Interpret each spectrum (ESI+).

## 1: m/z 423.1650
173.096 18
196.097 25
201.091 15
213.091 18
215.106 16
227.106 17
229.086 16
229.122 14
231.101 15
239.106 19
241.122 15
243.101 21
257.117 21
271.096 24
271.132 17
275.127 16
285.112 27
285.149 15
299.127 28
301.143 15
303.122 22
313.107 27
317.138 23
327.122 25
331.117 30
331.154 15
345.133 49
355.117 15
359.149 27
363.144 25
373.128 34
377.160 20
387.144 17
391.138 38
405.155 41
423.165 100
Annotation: Ion C21H27O9+, likely [M+H]+ of C21H26O9; structure open. RT = 5.7 min.
Peaks:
  173.096 C12H13O+
  201.091 C13H13O2+
  213.091 C14H13O2+
  215.106 C14H15O2+
  227.106 C15H15O2+
  229.086 C14H13O3+
  229.122 C15H17O2+
  231.101 C14H15O3+
  239.106 C16H15O2+
  241.122 C16H17O2+
  243.101 C15H15O3+
  257.117 C16H17O3+
  271.096 C16H15O4+
  271.132 C17H19O3+
  275.127 C16H19O4+
  285.112 C17H17O4+
  285.149 C18H21O3+
  299.127 C18H19O4+
  301.143 C18H21O4+
  303.122 C17H19O5+
  313.107 C18H17O5+
  317.138 C18H21O5+
  327.122 C19H19O5+ (loss of C2H8O4)
  331.117 C18H19O6+ (loss of C3H8O3)
  331.154 C19H23O5+ (loss of C2H4O4)
  345.133 C19H21O6+ (loss of C2H6O3)
  355.117 C20H19O6+ (loss of CH8O3)
  359.149 C20H23O6+ (loss of CH2O2 + H2O)
  373.128 C20H21O7+ (loss of CH6O2)
  387.144 C21H23O7+ (loss of 2 H2O)
  391.138 C20H23O8+ (loss of CH4O)
  405.155 C21H25O8+ (loss of H2O)
  423.165 C21H27O9+ (precursor)

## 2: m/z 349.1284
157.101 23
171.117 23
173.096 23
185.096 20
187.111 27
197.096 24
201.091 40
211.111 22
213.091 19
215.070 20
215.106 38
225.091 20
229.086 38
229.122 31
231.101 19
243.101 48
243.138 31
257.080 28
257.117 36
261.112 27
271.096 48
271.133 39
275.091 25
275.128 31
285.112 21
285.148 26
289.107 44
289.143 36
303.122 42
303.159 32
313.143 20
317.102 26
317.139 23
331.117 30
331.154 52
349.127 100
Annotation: Ion C18H21O7+, likely [M+H]+ of C18H20O7; structure open. RT = 5.7 min.
Peaks:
  157.101 C12H13+
  171.117 C13H15+
  173.096 C12H13O+
  185.096 C13H13O+
  187.111 C13H15O+
  197.096 C14H13O+
  201.091 C13H13O2+
  211.111 C15H15O+
  213.091 C14H13O2+
  215.070 C13H11O3+
  215.106 C14H15O2+
  225.091 C15H13O2+
  229.086 C14H13O3+
  229.122 C15H17O2+
  231.101 C14H15O3+
  243.101 C15H15O3+
  243.138 C16H19O2+
  257.080 C15H13O4+ (loss of C3H8O3)
  257.117 C16H17O3+ (loss of C2H4O4)
  261.112 C15H17O4+ (loss of C3H4O3)
  271.096 C16H15O4+ (loss of C2H6O3)
  271.133 C17H19O3+ (loss of CH2O4)
  275.091 C15H15O5+ (loss of C3H6O2)
  275.128 C16H19O4+ (loss of C2H2O3)
  285.112 C17H17O4+ (loss of CH2O2 + H2O)
  289.107 C16H17O5+ (loss of C2H4O2)
  303.122 C17H19O5+ (loss of CH2O2)
  317.102 C17H17O6+ (loss of CH4O)
  331.117 C18H19O6+ (loss of H2O)
  349.127 C18H21O7+ (precursor)

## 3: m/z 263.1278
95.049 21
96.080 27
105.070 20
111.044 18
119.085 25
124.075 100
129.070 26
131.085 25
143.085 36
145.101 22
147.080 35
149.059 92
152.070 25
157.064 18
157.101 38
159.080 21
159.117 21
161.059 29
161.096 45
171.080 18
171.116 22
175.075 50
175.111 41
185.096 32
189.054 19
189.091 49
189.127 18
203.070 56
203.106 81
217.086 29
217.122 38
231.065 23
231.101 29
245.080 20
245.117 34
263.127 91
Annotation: The ion is C15H19O4+. RT = 5.7 min.
Peaks:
  95.049 C6H7O+
  105.070 C8H9+
  111.044 C6H7O2+
  119.085 C9H11+
  129.070 C10H9+
  131.085 C10H11+
  143.085 C11H11+
  145.101 C11H13+
  147.080 C10H11O+
  149.059 C9H9O2+
  157.064 C11H9O+
  157.101 C12H13+
  159.080 C11H11O+
  159.117 C12H15+
  161.059 C10H9O2+
  161.096 C11H13O+
  171.080 C12H11O+ (loss of C3H8O3)
  171.116 C13H15+ (loss of C2H4O4)
  175.075 C11H11O2+ (loss of C4H8O2)
  175.111 C12H15O+ (loss of C3H4O3)
  185.096 C13H13O+ (loss of C2H6O3)
  189.054 C11H9O3+ (loss of C4H10O)
  189.091 C12H13O2+ (loss of C3H6O2)
  189.127 C13H17O+ (loss of C2H2O3)
  203.070 C12H11O3+ (loss of C3H8O)
  203.106 C13H15O2+ (loss of C2H4O2)
  217.086 C13H13O3+ (loss of C2H6O)
  217.122 C14H17O2+ (loss of CH2O2)
  231.101 C14H15O3+ (loss of CH4O)
  245.117 C15H17O3+ (loss of H2O)
  263.127 C15H19O4+ (precursor)

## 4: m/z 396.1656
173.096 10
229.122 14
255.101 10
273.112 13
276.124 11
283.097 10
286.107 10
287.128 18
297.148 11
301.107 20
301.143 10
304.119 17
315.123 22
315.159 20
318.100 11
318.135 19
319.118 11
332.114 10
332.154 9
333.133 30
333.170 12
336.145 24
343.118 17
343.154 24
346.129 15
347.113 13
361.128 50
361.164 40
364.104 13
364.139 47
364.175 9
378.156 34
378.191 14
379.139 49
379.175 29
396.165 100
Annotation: The ion is C19H26NO8+. RT = 5.3 min

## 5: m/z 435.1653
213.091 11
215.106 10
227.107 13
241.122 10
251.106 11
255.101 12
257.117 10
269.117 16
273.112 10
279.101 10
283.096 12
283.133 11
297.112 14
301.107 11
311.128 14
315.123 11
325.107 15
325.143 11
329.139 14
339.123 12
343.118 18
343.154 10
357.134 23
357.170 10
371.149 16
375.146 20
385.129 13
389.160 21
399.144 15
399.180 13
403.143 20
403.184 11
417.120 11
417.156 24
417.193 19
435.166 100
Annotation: The ion is C22H27O9+. RT = 5.5 min.
Peaks:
  213.091 C14H13O2+
  215.106 C14H15O2+
  227.107 C15H15O2+
  241.122 C16H17O2+
  251.106 C17H15O2+
  255.101 C16H15O3+
  257.117 C16H17O3+
  269.117 C17H17O3+
  273.112 C16H17O4+
  283.096 C17H15O4+
  283.133 C18H19O3+
  297.112 C18H17O4+
  301.107 C17H17O5+
  311.128 C19H19O4+
  315.123 C18H19O5+
  325.107 C19H17O5+
  325.143 C20H21O4+
  329.139 C19H21O5+
  339.123 C20H19O5+ (loss of C2H8O4)
  371.149 C21H23O6+ (loss of CH2O2 + H2O)
  389.160 C21H25O7+ (loss of CH2O2)
  399.144 C22H23O7+ (loss of 2 H2O)
  435.166 C22H27O9+ (precursor)

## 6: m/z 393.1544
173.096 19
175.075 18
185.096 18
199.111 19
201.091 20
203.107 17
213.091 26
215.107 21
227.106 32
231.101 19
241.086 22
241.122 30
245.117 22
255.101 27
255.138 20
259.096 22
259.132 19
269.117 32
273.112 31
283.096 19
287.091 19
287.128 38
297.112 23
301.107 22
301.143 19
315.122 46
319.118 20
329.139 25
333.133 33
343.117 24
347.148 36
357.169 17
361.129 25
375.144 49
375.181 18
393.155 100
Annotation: Ion C20H25O8+, likely [M+H]+ of C20H24O8; structure open. RT = 5.5 min.
Peaks:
  173.096 C12H13O+
  175.075 C11H11O2+
  185.096 C13H13O+
  199.111 C14H15O+
  201.091 C13H13O2+
  203.107 C13H15O2+
  213.091 C14H13O2+
  215.107 C14H15O2+
  227.106 C15H15O2+
  231.101 C14H15O3+
  241.086 C15H13O3+
  241.122 C16H17O2+
  245.117 C15H17O3+
  255.101 C16H15O3+
  255.138 C17H19O2+
  259.096 C15H15O4+
  259.132 C16H19O3+
  269.117 C17H17O3+
  273.112 C16H17O4+
  283.096 C17H15O4+
  287.091 C16H15O5+
  287.128 C17H19O4+
  297.112 C18H17O4+ (loss of C2H8O4)
  301.107 C17H17O5+ (loss of C3H8O3)
  301.143 C18H21O4+ (loss of C2H4O4)
  315.122 C18H19O5+ (loss of C2H6O3)
  319.118 C17H19O6+ (loss of C3H6O2)
  329.139 C19H21O5+ (loss of CH2O2 + H2O)
  333.133 C18H21O6+ (loss of C2H4O2)
  343.117 C19H19O6+ (loss of CH6O2)
  347.148 C19H23O6+ (loss of CH2O2)
  393.155 C20H25O8+ (precursor)

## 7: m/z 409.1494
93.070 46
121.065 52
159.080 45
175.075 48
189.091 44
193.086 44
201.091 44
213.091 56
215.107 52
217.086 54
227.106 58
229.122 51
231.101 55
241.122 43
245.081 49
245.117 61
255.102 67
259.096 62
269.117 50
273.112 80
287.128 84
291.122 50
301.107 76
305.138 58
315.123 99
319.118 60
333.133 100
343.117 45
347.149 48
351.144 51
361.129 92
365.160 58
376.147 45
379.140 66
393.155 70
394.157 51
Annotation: Ion C20H25O9+, likely [M+H]+ of C20H24O9; structure open. RT = 5.7 min.
Peaks:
  93.070 C7H9+
  121.065 C8H9O+
  159.080 C11H11O+
  175.075 C11H11O2+
  189.091 C12H13O2+
  193.086 C11H13O3+
  201.091 C13H13O2+
  213.091 C14H13O2+
  215.107 C14H15O2+
  217.086 C13H13O3+
  227.106 C15H15O2+
  229.122 C15H17O2+
  231.101 C14H15O3+
  241.122 C16H17O2+
  245.081 C14H13O4+
  245.117 C15H17O3+
  255.102 C16H15O3+
  259.096 C15H15O4+
  269.117 C17H17O3+
  273.112 C16H17O4+
  287.128 C17H19O4+
  291.122 C16H19O5+
  301.107 C17H17O5+
  305.138 C17H21O5+
  315.123 C18H19O5+ (loss of C2H6O4)
  319.118 C17H19O6+ (loss of C3H6O3)
  333.133 C18H21O6+ (loss of C2H4O3)
  343.117 C19H19O6+ (loss of CH6O3)

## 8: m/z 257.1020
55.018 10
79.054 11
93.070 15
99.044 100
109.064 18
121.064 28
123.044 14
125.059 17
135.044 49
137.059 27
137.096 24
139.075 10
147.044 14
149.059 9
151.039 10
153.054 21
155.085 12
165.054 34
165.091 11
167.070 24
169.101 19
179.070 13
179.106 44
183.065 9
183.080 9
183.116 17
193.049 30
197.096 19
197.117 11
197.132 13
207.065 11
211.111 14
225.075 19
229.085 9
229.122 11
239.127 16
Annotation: Ion C12H17O6+, likely [M+H]+ of C12H16O6; structure open. RT = 5.5 min.
Peaks:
  55.018 C3H3O+
  79.054 C6H7+
  93.070 C7H9+
  99.044 C5H7O2+
  109.064 C7H9O+
  121.064 C8H9O+
  123.044 C7H7O2+
  125.059 C7H9O2+
  135.044 C8H7O2+
  137.059 C8H9O2+
  137.096 C9H13O+
  139.075 C8H11O2+
  147.044 C9H7O2+
  149.059 C9H9O2+
  151.039 C8H7O3+
  153.054 C8H9O3+
  165.054 C9H9O3+ (loss of C3H8O3)
  165.091 C10H13O2+ (loss of C2H4O4)
  167.070 C9H11O3+ (loss of C3H6O3)
  179.070 C10H11O3+ (loss of C2H6O3)
  179.106 C11H15O2+ (loss of CH2O4)
  183.065 C9H11O4+ (loss of C3H6O2)
  193.049 C10H9O4+ (loss of C2H8O2)
  207.065 C11H11O4+ (loss of CH6O2)
  225.075 C11H13O5+ (loss of CH4O)

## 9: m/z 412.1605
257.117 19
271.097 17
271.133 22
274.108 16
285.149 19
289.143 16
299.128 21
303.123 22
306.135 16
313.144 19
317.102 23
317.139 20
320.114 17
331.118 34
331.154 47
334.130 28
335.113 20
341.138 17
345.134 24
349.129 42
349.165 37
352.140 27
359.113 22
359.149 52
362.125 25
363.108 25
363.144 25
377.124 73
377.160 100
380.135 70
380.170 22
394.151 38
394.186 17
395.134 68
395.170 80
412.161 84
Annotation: Best ion formula, uncertain: C19H26NO9+. RT = 5.3 min

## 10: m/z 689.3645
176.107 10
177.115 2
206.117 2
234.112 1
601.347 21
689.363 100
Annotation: Formula candidates: C36H53N2O11+, score 0.25. RT = 5.5 min

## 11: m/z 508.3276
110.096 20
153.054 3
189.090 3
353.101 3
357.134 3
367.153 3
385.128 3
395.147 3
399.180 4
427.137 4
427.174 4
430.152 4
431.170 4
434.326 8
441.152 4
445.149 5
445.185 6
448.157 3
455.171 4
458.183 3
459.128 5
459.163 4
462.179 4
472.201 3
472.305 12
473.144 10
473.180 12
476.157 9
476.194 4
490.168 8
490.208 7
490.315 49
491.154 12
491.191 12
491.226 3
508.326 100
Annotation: Best ion formula, uncertain: C28H46NO7+. RT = 5.4 min.
Peaks:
  110.096 C7H12N+
  153.054 C8H9O3+
  189.090 C12H13O2+
  434.326 C26H44NO4+ (loss of C2H2O3)
  472.305 C28H42NO5+ (loss of 2 H2O)
  490.315 C28H44NO6+ (loss of H2O)
  508.326 C28H46NO7+ (precursor)

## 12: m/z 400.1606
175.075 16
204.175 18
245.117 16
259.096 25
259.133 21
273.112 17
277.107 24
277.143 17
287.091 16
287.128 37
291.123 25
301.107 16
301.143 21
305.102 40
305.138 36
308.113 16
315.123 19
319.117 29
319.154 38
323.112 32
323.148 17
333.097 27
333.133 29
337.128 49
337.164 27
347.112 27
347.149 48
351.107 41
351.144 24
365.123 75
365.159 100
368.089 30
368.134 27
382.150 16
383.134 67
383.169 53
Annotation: The ion is C18H26NO9+. RT = 5.3 min.
Peaks:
  175.075 C11H11O2+
  204.175 C14H22N+
  245.117 C15H17O3+
  259.096 C15H15O4+
  259.133 C16H19O3+
  273.112 C16H17O4+
  277.107 C15H17O5+
  277.143 C16H21O4+
  287.091 C16H15O5+
  287.128 C17H19O4+
  291.123 C16H19O5+
  301.107 C17H17O5+ (loss of CH9NO4)
  305.102 C16H17O6+ (loss of C2H9NO3)
  305.138 C17H21O5+ (loss of CH5NO4)
  308.113 C15H18NO6+ (loss of C3H8O3)
  319.117 C17H19O6+ (loss of CH7NO3)
  323.112 C16H19O7+ (loss of C2H7NO2)
  323.148 C17H23O6+ (loss of CH3NO3)
  333.097 C17H17O7+ (loss of CH9NO2)
  337.128 C17H21O7+ (loss of CH5NO2)
  347.112 C18H19O7+ (loss of 2 H2O + NH3)
  351.107 C17H19O8+ (loss of CH7NO)
  365.123 C18H21O8+ (loss of H2O + NH3)
  368.134 C17H22NO8+ (loss of CH4O)
  383.134 C18H23O9+ (loss of NH3)

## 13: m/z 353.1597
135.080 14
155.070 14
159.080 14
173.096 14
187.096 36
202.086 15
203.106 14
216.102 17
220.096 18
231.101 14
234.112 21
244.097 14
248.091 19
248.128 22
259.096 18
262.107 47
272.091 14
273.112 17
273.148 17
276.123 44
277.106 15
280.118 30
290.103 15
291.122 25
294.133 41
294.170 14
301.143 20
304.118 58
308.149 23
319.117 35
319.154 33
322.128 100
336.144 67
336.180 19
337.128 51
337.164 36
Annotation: Reads as metal adduct ion. RT = 5.1 min

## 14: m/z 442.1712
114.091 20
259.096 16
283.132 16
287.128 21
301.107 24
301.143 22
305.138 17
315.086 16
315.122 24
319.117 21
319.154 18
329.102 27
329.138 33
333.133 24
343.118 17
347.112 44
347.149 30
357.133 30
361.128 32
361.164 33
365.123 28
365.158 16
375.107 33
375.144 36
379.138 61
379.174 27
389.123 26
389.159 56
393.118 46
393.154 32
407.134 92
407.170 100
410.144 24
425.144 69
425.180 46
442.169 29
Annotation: The ion is C20H28NO10+. RT = 5.4 min.
Peaks:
  259.096 C15H15O4+
  283.132 C18H19O3+
  287.128 C17H19O4+
  301.107 C17H17O5+
  301.143 C18H21O4+
  305.138 C17H21O5+
  315.086 C17H15O6+
  315.122 C18H19O5+
  319.117 C17H19O6+
  319.154 C18H23O5+
  329.102 C18H17O6+
  329.138 C19H21O5+
  333.133 C18H21O6+
  347.112 C18H19O7+ (loss of C2H9NO3)
  347.149 C19H23O6+ (loss of CH5NO4)
  361.128 C19H21O7+ (loss of CH7NO3)
  365.123 C18H21O8+ (loss of C2H7NO2)
  365.158 C19H25O7+ (loss of CH3NO3)
  375.107 C19H19O8+ (loss of CH9NO2)
  379.138 C19H23O8+ (loss of CH5NO2)
  389.123 C20H21O8+ (loss of 2 H2O + NH3)
  393.118 C19H21O9+ (loss of CH7NO)
  407.134 C20H23O9+ (loss of H2O + NH3)
  410.144 C19H24NO9+ (loss of CH4O)
  425.144 C20H25O10+ (loss of NH3)
  442.169 C20H28NO10+ (precursor)

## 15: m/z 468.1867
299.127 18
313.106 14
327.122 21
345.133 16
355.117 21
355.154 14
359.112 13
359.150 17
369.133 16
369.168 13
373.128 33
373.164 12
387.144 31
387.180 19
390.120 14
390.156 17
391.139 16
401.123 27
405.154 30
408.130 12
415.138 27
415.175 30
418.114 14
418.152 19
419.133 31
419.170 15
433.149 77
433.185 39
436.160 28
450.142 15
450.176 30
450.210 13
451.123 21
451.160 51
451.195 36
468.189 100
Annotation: Precursor loses NH3 to 451.160, H2O to 450.176, CH4O to 436.160, H2O + NH3 to 433.149. RT = 5.3 min

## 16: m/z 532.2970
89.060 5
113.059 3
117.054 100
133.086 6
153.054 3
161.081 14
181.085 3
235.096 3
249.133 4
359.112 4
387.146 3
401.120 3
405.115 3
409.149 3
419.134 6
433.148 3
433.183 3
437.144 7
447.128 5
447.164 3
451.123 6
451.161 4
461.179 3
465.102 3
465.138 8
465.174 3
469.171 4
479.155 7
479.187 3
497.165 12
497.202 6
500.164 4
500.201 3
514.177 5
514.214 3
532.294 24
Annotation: Tentatively COC(=O)COCCOCCOCCOCCOCCOCCOCCOCCOCC(=O)OC or a related isomer (C22H42O13, [M+NH4]+). Class: Carboxylic acids and derivatives. RT = 5.3 min.
Chance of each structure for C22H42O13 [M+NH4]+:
  0.16 COC(=O)COCCOCCOCCOCCOCCOCCOCCOCCOCC(=O)OC
  0.07 O=C(O)CCOCCOCCOCCOCCOCCOCCOCCOCCOCCC(=O)O
  0.77 not listed
Peaks:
  89.060 C4H9O2+
  117.054 C5H9O3+
  133.086 C6H13O3+
  161.081 C7H13O4+
  249.133 C11H21O6+
  532.294 C22H46NO13+ (precursor)

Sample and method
MS platform: Orbitrap Fusion Lumos
Study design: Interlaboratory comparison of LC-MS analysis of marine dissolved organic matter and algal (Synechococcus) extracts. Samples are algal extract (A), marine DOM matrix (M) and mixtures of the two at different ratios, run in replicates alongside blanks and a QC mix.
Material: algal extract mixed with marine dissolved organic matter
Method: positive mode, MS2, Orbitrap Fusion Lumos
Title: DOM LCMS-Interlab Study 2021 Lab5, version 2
